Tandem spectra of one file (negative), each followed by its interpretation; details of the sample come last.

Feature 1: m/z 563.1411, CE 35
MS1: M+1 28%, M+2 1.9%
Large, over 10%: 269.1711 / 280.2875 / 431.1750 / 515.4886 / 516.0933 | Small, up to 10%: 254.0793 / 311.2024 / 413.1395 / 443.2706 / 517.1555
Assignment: Best ion formula, uncertain: C26H27O14-. A better scan would help confirm this. Some main peaks are unassigned, so the spectrum may be mixed. Elutes at 5174 s.

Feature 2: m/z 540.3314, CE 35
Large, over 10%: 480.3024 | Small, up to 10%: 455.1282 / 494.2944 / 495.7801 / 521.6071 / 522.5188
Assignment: Best ion formula, uncertain: C25H51NO9P-. Some main peaks are unassigned, so the spectrum may be mixed. Elutes at 5240 s.

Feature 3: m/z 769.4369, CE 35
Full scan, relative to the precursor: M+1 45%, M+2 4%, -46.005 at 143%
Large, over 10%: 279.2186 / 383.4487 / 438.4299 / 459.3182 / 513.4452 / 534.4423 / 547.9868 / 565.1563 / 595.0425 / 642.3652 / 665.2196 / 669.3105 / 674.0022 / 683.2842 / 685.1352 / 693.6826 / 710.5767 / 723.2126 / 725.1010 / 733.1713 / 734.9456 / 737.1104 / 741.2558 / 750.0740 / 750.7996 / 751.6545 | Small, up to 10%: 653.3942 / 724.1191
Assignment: Best ion formula, uncertain: C40H65O14-. Some main peaks are unassigned, so the spectrum may be mixed. Elutes at 5193 s.

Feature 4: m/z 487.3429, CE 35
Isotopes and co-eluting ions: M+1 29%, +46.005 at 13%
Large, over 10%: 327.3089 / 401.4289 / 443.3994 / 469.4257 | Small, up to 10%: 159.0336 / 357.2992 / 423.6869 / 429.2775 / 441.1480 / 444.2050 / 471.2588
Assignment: Best ion formula, uncertain: C30H47O5-. Some main peaks are unassigned, so the spectrum may be mixed. Elutes at 5236 s.

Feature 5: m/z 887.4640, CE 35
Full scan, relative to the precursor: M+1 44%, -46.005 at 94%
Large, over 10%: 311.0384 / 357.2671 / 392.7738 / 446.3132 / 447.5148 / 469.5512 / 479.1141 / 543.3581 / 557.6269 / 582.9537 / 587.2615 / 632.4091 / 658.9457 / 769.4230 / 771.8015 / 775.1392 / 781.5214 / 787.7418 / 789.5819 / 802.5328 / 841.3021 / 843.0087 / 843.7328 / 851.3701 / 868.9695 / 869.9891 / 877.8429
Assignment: Best ion formula, uncertain: C44H71O18-. A better scan would help confirm this. Some main peaks are unassigned, so the spectrum may be mixed. Elutes at 5121 s.

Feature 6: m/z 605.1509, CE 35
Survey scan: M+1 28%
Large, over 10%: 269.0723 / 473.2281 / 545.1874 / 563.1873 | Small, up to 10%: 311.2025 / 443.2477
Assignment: Best ion formula, uncertain: C28H29O15-. A better scan would help confirm this. Some main peaks are unassigned, so the spectrum may be mixed. Elutes at 5179 s.

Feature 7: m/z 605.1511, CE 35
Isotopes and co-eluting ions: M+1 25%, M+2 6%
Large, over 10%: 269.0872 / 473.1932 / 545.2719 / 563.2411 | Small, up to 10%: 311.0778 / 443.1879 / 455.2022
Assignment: Best ion formula, uncertain: C28H29O15-. A better scan would help confirm this. Some main peaks are unassigned, so the spectrum may be mixed. Elutes at 5212 s.

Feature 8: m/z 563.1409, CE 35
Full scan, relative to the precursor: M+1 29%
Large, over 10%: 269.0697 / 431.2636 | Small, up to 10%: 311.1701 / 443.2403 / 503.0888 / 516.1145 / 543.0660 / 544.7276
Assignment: Best ion formula, uncertain: C26H27O14-. A better scan would help confirm this. Some main peaks are unassigned, so the spectrum may be mixed. Elutes at 5241 s.

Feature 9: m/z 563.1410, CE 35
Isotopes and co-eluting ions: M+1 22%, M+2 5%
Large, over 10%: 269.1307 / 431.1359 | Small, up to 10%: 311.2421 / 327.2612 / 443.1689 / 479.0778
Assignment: Best ion formula, uncertain: C26H27O14-. A better scan would help confirm this. Some main peaks are unassigned, so the spectrum may be mixed. Elutes at 5137 s.

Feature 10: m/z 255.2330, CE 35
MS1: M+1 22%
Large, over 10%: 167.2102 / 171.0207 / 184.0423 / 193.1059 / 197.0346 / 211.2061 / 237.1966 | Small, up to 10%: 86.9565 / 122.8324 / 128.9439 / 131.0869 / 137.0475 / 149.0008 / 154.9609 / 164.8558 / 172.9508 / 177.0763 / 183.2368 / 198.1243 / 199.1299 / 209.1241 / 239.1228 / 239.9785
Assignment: Best ion formula, uncertain: C16H31O2-. Some main peaks are unassigned, so the spectrum may be mixed. Elutes at 5230 s.

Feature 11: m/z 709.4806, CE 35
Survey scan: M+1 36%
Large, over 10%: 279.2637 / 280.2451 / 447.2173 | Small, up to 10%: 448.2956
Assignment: Best ion formula, uncertain: C40H70O8P-. A better scan would help confirm this. Some main peaks are unassigned, so the spectrum may be mixed. Elutes at 5130 s.

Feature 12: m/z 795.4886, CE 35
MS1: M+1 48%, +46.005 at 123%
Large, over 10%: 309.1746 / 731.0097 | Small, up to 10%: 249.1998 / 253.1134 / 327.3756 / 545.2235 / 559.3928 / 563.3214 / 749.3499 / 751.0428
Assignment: Best ion formula, uncertain: C43H71O13-. A better scan would help confirm this. Some main peaks are unassigned, so the spectrum may be mixed. Elutes at 5152 s.

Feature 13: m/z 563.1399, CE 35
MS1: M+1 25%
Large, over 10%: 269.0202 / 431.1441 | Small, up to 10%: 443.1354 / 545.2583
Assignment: Composition C26H27O14-; not identified further. A better scan would help confirm this. Some main peaks are unassigned, so the spectrum may be mixed. Elutes at 5210 s.

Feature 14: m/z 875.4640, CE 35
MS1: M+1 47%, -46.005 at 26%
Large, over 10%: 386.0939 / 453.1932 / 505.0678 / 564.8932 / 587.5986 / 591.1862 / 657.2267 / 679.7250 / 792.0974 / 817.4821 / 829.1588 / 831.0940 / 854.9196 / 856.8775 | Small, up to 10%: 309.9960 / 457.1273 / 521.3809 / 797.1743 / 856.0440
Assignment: Best ion formula, uncertain: C43H71O18-. A better scan would help confirm this. Some main peaks are unassigned, so the spectrum may be mixed. Elutes at 5152 s.

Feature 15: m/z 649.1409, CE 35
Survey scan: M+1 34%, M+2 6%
Large, over 10%: 605.1507 [C28H29O15- (loss of CO2)] | Small, up to 10%: 448.3468 / 493.3826 / 604.5258 / 612.1271 / 619.0365 / 630.2208 / 631.5695
Assignment: Best ion formula, uncertain: C29H29O17-. Elutes at 5215 s.

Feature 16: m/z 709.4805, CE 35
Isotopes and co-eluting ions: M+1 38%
Large, over 10%: 279.2328 [C18H31O2-] / 280.2805 | Small, up to 10%: 447.2684 [C26H40O4P-] / 448.2792 / 691.6301 / 692.3076
Assignment: Ion C40H70O8P-, likely [M-H]- of C40H71O8P; structure open. Class: Glycerophospholipids. Elutes at 5232 s.
Candidates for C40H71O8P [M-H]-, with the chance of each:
- CCCCCC=CCC=CCCCCCCCC(=O)OCC(COP(=O)(O)OC)OC(=O)CCCCCCCC=CCC=CCCCCC, p=23%
- CCCC=CCC=CCCCCCCCC(=O)OCC(COP(=O)(O)OCCC)OC(=O)CCCCCCCC=CCC=CCCCCC, p=6%
- CCCCC=CCC=CCCCCCCCC(=O)OCC(COP(=O)(O)OCC)OC(=O)CCCCCCCC=CCC=CCCCCC, p=6%
- other, p=65%

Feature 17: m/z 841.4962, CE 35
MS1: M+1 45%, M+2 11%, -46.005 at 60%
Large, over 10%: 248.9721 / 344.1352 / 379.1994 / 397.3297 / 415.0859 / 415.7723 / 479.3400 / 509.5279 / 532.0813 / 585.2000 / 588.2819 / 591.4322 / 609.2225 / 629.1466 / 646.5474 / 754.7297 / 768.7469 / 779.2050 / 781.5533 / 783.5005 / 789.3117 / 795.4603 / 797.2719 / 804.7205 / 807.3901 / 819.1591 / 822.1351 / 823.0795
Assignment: Best ion formula, uncertain: C44H73O15-. Another ion of the same compound would help confirm this. Some main peaks are unassigned, so the spectrum may be mixed. Elutes at 5136 s.

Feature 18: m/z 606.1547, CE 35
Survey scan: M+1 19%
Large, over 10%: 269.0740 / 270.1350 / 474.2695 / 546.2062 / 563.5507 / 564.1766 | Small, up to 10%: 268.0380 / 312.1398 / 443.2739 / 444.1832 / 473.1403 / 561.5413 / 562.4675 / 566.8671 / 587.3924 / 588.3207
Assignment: Best ion formula, uncertain: C28H29O15-. The selected precursor is its M+1 isotope peak. Elutes at 5210 s.

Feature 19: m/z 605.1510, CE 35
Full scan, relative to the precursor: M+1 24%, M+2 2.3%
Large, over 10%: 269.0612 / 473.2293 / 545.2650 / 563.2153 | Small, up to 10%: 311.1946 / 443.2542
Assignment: Best ion formula, uncertain: C28H29O15-. A better scan would help confirm this. Some main peaks are unassigned, so the spectrum may be mixed. Elutes at 5112 s.

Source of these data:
Listed for the study as a whole: Petroselinum crispum, blank sample
Acquired on: LTQ-FT (Thermo Fisher Scientific)
Run details: organism: Petroselinum crispum; treatment: greenhouse grown, 15N labeled; cultivar: Paramount; tissue: shoot
Data set: LC-MS analysis of parsley
